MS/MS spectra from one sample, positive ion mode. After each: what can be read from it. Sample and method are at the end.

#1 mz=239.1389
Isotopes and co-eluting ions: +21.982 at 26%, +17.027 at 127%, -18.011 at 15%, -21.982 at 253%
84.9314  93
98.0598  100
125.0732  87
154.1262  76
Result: Tentative composition C12H19N2O3+. This scan alone may not settle the call. Much of the strong signal is not assigned to this ion. It comes off at 11.9 min. Collision energy 50.

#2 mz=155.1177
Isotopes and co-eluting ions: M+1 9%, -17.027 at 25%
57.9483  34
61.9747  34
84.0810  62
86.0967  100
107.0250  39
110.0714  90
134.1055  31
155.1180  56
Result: Composition C8H15N2O+; not identified further. This scan alone may not settle the call. It comes off at 11.9 min. Collision energy 50.

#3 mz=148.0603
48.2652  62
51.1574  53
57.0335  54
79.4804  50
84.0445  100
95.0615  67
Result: Ion C5H10NO4+, likely [M+H]+ of C5H9NO4; structure open. Much of the strong signal is not assigned to this ion. The spectrum may be mixed. It comes off at 11.9 min. Collision energy 50.

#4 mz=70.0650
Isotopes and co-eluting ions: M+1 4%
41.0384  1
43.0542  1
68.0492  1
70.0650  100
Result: Composition C4H8N+; not identified further. (p = 0.99). It comes off at 11.9 min. Collision energy 50.
Annotated peaks: 70.0650 = precursor | 43.0542 = C3H7+ (HCN lost) | 41.0384 = C3H5+ (CH3N lost)

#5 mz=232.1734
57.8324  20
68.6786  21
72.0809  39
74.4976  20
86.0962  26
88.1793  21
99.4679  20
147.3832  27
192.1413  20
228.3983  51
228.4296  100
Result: Composition C11H23N2O3+; not identified further. The selected precursor is its M+1 isotope peak. It comes off at 11.9 min. Collision energy 50.

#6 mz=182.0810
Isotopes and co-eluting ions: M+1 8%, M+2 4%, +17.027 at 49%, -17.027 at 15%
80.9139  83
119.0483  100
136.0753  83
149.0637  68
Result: Ion C9H12NO3+, likely [M+H]+ of C9H11NO3; structure open. (p = 0.78). It comes off at 12.0 min. Collision energy 50.
Annotated peaks: 136.0753 = C8H10NO+ (CH2O2 lost) | 119.0483 = C8H7O+ (CH5NO2 lost)
Candidates for C9H11NO3 [M+H]+, with the chance of each: o-Tyrosine, NC(Cc1ccccc1O)C(=O)O 0.26 | 3-Hydroxyphenylalanine, NC(Cc1cccc(O)c1)C(=O)O 0.06 | Tyrosine, NC(Cc1ccc(O)cc1)C(=O)O 0.03 | not listed 0.65

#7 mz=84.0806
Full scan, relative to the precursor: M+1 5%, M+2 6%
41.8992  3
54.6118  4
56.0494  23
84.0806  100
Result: Composition C5H10N+; not identified further. This scan alone may not settle the call. (p = 0.98). It comes off at 12.0 min. Collision energy 50.
Annotated peaks: 84.0806 = precursor | 56.0494 = C3H6N+ (C2H4 lost)
Candidates for C5H11NO [M+H-H2O]+, with the chance of each: Prolinol, OCC1CCCN1 0.16 | not listed 0.84

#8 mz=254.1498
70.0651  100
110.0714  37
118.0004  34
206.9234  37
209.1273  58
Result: Composition C12H20N3O3+; not identified further. Likely class: Carboxylic acids and derivatives. This scan alone may not settle the call. (p = 0.90) The spectrum may be mixed. It comes off at 12.0 min. Collision energy 50.
Annotated peaks: 110.0714 = C5H8N3+ | 70.0651 = C4H8N+

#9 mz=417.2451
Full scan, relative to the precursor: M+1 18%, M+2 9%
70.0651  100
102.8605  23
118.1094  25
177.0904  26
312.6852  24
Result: [M+H]+ of C17H32N6O6; a weak lead is Arg-Glu-Ile, CCC(C)C(NC(=O)C(CCC(=O)O)NC(=O)C(N)CCCN=C(N)N)C(=O)O or something close to it. This scan alone may not settle the call. (p = 0.52). It comes off at 12.0 min. Collision energy 50.
Annotated peaks: 177.0904 = C11H13O2+ | 70.0651 = C4H8N+
Candidates for C17H32N6O6 [M+H]+, with the chance of each: Arg-Glu-Ile, CCC(C)C(NC(=O)C(CCC(=O)O)NC(=O)C(N)CCCN=C(N)N)C(=O)O 0.16 | Arg-Glu-Leu, CC(C)CC(NC(=O)C(CCC(=O)O)NC(=O)C(N)CCCN=C(N)N)C(=O)O 0.09 | not listed 0.75

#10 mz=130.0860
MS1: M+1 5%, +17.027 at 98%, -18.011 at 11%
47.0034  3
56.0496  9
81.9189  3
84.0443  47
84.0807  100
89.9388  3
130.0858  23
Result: [M+H]+ of C6H11NO2; best candidate, uncertain: Pipecolic acid, O=C(O)C1CCCCN1. (p = 0.70). It comes off at 12.0 min. Collision energy 50.
Annotated peaks: 130.0858 = precursor | 84.0807 = C5H10N+ (CH2O2 lost) | 84.0443 = C4H6NO+ (C2H6O lost) | 56.0496 = C3H6N+ (C3H6O2 lost)
Candidates for C6H11NO2 [M+H]+, with the chance of each: Pipecolic acid, O=C(O)C1CCCCN1 0.70 | not listed 0.30

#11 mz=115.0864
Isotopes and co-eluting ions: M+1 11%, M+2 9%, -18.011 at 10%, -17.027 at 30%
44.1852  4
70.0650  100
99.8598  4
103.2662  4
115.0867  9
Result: Composition C5H11N2O+; not identified further. Likely class: Carboxylic acids and derivatives. This scan alone may not settle the call. (p = 0.98). It comes off at 12.0 min. Collision energy 50.
Annotated peaks: 115.0867 = precursor | 70.0650 = C4H8N+ (CH3NO lost)
Candidates, with the chance of each: 3-aminopiperidin-2-one, NC1CCCNC1=O as [M+H]+ 0.31 | Ornithine, NCCCC(N)C(=O)O as [M+H-H2O]+ 0.25 | prolinamide, NC(=O)C1CCCN1 as [M+H]+ 0.06 | not listed 0.38

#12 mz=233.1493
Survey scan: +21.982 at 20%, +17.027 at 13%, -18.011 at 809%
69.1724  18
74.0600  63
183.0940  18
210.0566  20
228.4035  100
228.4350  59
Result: Composition C10H21N2O4+; not identified further. Much of the strong signal is not assigned to this ion. It comes off at 12.0 min. Collision energy 50.

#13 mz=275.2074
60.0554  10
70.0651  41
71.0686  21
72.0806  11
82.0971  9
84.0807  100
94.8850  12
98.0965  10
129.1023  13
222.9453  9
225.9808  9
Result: Tentative composition C12H27N4O3+. (p = 0.66) The spectrum may be mixed. It comes off at 12.0 min. Collision energy 50.
Annotated peaks: 129.1023 = C6H13N2O+ | 98.0965 = C6H12N+ | 84.0807 = C5H10N+ | 72.0806 = C4H10N+ | 70.0651 = C4H8N+

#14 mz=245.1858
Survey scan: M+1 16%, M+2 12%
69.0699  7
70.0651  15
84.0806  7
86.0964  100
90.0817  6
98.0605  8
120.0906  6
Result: [M+H]+ of C12H24N2O3; a weak lead is H-Leu-Ile-OH, CCC(C)C(NC(=O)C(N)CC(C)C)C(=O)O or something close to it. Likely class: Carboxylic acids and derivatives. (p = 0.57). It comes off at 12.0 min. Collision energy 50.
Annotated peaks: 98.0605 = C5H8NO+ | 86.0964 = C5H12N+ | 84.0806 = C5H10N+ | 70.0651 = C4H8N+ | 69.0699 = C5H9+

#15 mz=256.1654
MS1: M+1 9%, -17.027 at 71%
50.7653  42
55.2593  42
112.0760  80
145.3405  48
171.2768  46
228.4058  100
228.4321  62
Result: Composition C12H22N3O3+; not identified further. This scan alone may not settle the call. Much of the strong signal is not assigned to this ion. It comes off at 12.0 min. Collision energy 50.

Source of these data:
Organism or sample type: Escherichia coli
Acquired on: Thermo Orbitrap Exploris 240
Dose: 4x MIC
Material: culture supernatant
Strain: clinical isolate
Time: 4 h
Project: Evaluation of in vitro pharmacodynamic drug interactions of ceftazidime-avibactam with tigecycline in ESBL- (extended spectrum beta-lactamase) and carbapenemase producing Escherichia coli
